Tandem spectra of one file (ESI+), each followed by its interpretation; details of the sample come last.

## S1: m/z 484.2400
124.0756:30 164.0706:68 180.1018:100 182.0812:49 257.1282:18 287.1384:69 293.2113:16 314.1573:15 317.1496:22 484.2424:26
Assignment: By mass alone: 124.0756 C7H10NO+. Formula: undetermined. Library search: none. Observed at 4.3 min.

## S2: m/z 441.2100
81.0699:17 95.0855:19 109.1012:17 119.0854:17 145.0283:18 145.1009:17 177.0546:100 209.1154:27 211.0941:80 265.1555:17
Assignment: By mass alone: 145.1009 C11H13+, 119.0854 C9H11+, 109.1012 C8H13+, 95.0855 C7H11+, 81.0699 C6H9+. Tentative formulas, best first: C16H34N4O8P+, score 0.10. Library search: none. Observed at 4.3 min.

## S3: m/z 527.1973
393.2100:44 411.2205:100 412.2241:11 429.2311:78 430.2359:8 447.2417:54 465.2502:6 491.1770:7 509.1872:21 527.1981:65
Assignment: Precursor loses H2O to 509.1872, SO3 to 447.2417. Tentative formulas, best first: C25H36ClN2O6S+, score 0.11. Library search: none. Observed at 4.3 min.

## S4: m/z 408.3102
81.0700:11[C6H9+] 96.0445:8 105.0700:9[C8H9+] 107.0854:9[C8H11+] 145.1013:9[C11H13+] 159.1167:10[C12H15+] 213.1634:12[C16H21+] 355.2628:100[C24H35O2+ (2 H2O + NH3 lost)] 356.2652:13 373.2743:22[C24H37O3+ (H2O + NH3 lost)]
Assignment: Tentatively 7alpha-hydroxy-3-oxo-5beta-cholan-24-oate, CC(CCC(=O)O)C1CCC2C3C(O)CC4CC(=O)CCC4(C)C3CCC12C or a related isomer (C24H38O4, [M+NH4]+). Observed at 4.3 min.
Candidates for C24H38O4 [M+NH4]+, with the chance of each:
- Apocholic acid, CC(CCC(=O)O)C1CCC2=C3CCC4CC(O)CCC4(C)C3CC(O)C21C (0.30)
- 7alpha-hydroxy-3-oxo-5beta-cholan-24-oate, CC(CCC(=O)O)C1CCC2C3C(O)CC4CC(=O)CCC4(C)C3CCC12C (0.12)
- not listed (0.58)

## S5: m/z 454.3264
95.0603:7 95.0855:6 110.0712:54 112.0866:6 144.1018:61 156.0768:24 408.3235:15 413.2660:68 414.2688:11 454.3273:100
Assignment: By mass alone: 156.0768 C6H10N3O2+, 144.1018 C7H14NO2+, 112.0866 C5H10N3+, 110.0712 C5H8N3+, 95.0855 C7H11+, 95.0603 C5H7N2+. Formula: undetermined. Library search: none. Observed at 4.3 min.

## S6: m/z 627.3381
126.0914:8[C7H12NO+] 180.1017:17[C10H14NO2+] 299.1392:7[C17H19N2O3+] 347.1599:8[C18H23N2O5+] 359.1606:14[C19H23N2O5+] 377.1706:100[C19H25N2O6+] 378.1747:10 466.2354:13[C28H34O6+•] 484.2448:10[C26H34N3O6+] 502.2541:26[C26H36N3O7+]
Assignment: Ion formula probably C33H47N4O8+. Observed at 4.3 min.

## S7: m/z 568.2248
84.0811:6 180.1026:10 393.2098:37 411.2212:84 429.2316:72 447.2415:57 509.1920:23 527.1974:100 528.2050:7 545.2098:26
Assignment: By mass alone: 84.0811 C5H10N+. Formula: undetermined. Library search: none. Observed at 4.3 min.

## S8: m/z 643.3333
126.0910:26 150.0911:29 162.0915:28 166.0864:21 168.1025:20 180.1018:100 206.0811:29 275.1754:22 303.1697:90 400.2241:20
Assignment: By mass alone: 166.0864 C9H12NO2+, 150.0911 C9H12NO+, 126.0910 C7H12NO+. Formula: undetermined. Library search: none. Observed at 4.3 min.

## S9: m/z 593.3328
180.1020:19[C10H14NO2+] 285.1596:9[C17H21N2O2+] 301.1549:10[C17H21N2O3+] 303.1693:13[C17H23N2O3+] 343.1650:38[C19H23N2O4+] 344.1729:100[C19H24N2O4+•] 345.1767:10 468.2487:16[C26H34N3O5+] 469.2552:7 593.3326:23[precursor]
Assignment: Tentatively Urobilinogen, CCC1=C(C)C(Cc2[nH]c(Cc3[nH]c(CC4NC(=O)C(C)=C4CC)c(C)c3CCC(=O)O)c(CCC(=O)O)c2C)NC1=O (C33H44N4O6, [M+H]+). Observed at 4.3 min.
Candidates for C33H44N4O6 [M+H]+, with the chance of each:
- Urobilinogen, CCC1=C(C)C(Cc2[nH]c(Cc3[nH]c(CC4NC(=O)C(C)=C4CC)c(C)c3CCC(=O)O)c(CCC(=O)O)c2C)NC1=O (0.60)
- CCC=C(C)C(Cc1[nH]c(C=C2N=C(CC3NC(=O)C(C)=C3CC)C(C)=C2CCC(=O)O)c(CCC(=O)O)c1C)NC=O (0.05)
- not listed (0.35)

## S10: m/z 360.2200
60.0448:58[C2H6NO+] 81.0699:54[C6H9+] 95.0856:55[C7H11+] 109.1012:35[C8H13+] 131.0854:33[C10H11+] 145.1009:33[C11H13+] 201.1640:34[C15H21+] 237.1854:42[C15H25O2+] 247.1692:100[C16H23O2+] 343.1919:63
Assignment: Ion formula probably C18H34NO4S+. Observed at 4.3 min.

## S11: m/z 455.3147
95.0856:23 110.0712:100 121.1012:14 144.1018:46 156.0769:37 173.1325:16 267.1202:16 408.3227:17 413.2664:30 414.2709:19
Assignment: By mass alone: 173.1325 C13H17+, 156.0769 C6H10N3O2+, 144.1018 C7H14NO2+, 121.1012 C9H13+, 110.0712 C5H8N3+, 95.0856 C7H11+. Formula: undetermined. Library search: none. Observed at 4.3 min.

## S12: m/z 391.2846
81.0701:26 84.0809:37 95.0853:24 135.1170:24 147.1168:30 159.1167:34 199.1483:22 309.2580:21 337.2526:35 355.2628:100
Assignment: Precursor loses 2 H2O to 355.2628, 3 H2O to 337.2526. By mass alone: 159.1167 C12H15+, 147.1168 C11H15+, 135.1170 C10H15+, 95.0853 C7H11+, 84.0809 C5H10N+, 81.0701 C6H9+. Formula: undetermined. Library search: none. Observed at 4.3 min.

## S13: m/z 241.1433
95.0861:33[C7H11+] 105.0335:100[C7H5O+] 111.0444:15[C6H7O2+] 131.0860:36[C10H11+] 143.0862:16[C11H11+ (C2H10O4 lost)] 145.1018:15[C11H13+ (C2H8O4 lost)] 147.1178:16 171.1172:27 185.1327:53 199.1489:38
Assignment: Ion formula probably C13H21O4+. A better scan would help confirm this. Observed at 4.3 min.
Candidates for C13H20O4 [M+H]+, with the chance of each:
- CC12CCC(O)C(CCC(=O)O)C1CCC2=O (0.16)
- C=CC1OC1(C)C1C(OC)C(O)CCC12CO2 (0.04)
- C=C1C(OCOC)CC2=CC(O)C(O)CC12C (0.03)
- not listed (0.77)

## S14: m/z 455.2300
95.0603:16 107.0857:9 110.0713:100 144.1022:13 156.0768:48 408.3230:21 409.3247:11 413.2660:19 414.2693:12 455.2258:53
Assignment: By mass alone: 156.0768 C6H10N3O2+, 144.1022 C7H14NO2+, 110.0713 C5H8N3+, 107.0857 C8H11+, 95.0603 C5H7N2+. Formula: undetermined. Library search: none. Observed at 4.4 min.

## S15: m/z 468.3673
81.0701:21[C6H9+] 84.0808:24 107.0856:21[C8H11+] 109.1009:28[C8H13+] 121.1013:19[C9H13+] 145.1011:23[C11H13+] 158.1174:100[C8H16NO2+] 173.1323:20[C13H17+] 397.3094:52[C27H41O2+ (H9NO3 lost)] 415.3204:39[C27H43O3+ (2 H2O + NH3 lost)]
Assignment: Ion formula probably C27H50NO5+. Observed at 4.4 min.

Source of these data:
Organism or sample type: Mus musculus
Instrument: Q Exactive
Run details: material: stool; strain: C57BL/6N; treatment: MV; time: surgery; method: C18 reverse phase, positive mode, Q Exactive; sleep: ad libitum; extract: methanol-water (1:1); latitude and longitude as deposited: 42.06 N, 87.67 W
Title: ONR Primary - Stool
Keywords: sleep, GNPS, ONR, Stool, Metabolomics
